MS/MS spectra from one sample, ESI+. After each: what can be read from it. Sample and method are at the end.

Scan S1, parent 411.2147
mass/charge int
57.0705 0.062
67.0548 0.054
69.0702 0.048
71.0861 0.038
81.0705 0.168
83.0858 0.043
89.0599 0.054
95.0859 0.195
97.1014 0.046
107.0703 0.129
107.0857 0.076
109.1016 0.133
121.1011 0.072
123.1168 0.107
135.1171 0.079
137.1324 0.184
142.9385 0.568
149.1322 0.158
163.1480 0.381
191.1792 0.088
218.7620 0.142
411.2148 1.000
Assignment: By mass alone: 163.1480 C12H19+, 137.1324 C10H17+, 135.1171 C10H15+, 123.1168 C9H15+, 121.1011 C9H13+, 109.1016 C8H13+, 107.0857 C8H11+, 107.0703 C4H11O3+, 97.1014 C7H13+, 95.0859 C7H11+, 89.0599 C4H9O2+, 83.0858 C6H11+, 81.0705 C6H9+, 71.0861 C5H11+, 69.0702 C5H9+, 67.0548 C5H7+. It comes off at 8.0 min.

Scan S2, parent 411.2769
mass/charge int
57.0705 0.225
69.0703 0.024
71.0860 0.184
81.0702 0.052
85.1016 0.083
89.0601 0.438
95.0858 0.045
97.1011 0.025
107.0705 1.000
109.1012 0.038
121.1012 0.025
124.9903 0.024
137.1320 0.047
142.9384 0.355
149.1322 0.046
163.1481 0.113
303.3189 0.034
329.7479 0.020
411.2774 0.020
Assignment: Ion C20H43O6S+, likely [M+H]+ of C20H42O6S; structure open. Likely class: Organic sulfuric acids and derivatives. It comes off at 8.0 min.
Structure candidates for C20H42O6S [M+H]+, most likely first: 2-(2-hexadecoxyethoxy)ethyl hydrogen sulfate, CCCCCCCCCCCCCCCCOCCOCCOS(=O)(=O)O, p=0.39; not listed, p=0.61
Peaks: 411.2774: precursor; 163.1481: C12H19+; 149.1322: C11H17+; 137.1320: C10H17+; 107.0705: C4H11O3+; 95.0858: C7H11+; 89.0601: C4H9O2+; 85.1016: C6H13+; 81.0702: C6H9+; 71.0860: C5H11+; 57.0705: C4H9+

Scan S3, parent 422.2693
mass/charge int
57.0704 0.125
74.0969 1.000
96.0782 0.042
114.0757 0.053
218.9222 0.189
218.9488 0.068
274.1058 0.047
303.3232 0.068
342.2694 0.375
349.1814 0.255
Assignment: By mass alone: 74.0969 C4H12N+, 57.0704 C4H9+. It comes off at 8.0 min.

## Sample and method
Species: Streptomyces sp.
MS platform: Q Exactive HF
Study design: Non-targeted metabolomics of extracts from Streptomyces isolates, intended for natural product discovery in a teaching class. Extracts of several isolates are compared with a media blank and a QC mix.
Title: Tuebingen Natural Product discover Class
